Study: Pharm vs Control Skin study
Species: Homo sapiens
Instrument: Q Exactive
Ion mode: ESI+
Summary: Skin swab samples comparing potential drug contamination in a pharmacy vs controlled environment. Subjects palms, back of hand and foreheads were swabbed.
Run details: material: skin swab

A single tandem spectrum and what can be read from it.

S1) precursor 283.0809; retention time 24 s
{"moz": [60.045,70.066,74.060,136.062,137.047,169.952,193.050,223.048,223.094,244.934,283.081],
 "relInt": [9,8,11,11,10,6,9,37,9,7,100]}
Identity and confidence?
By mass alone: 136.062 C5H6N5+, 74.060 C3H8NO+, 70.066 C4H8N+, 60.045 C2H6NO+.
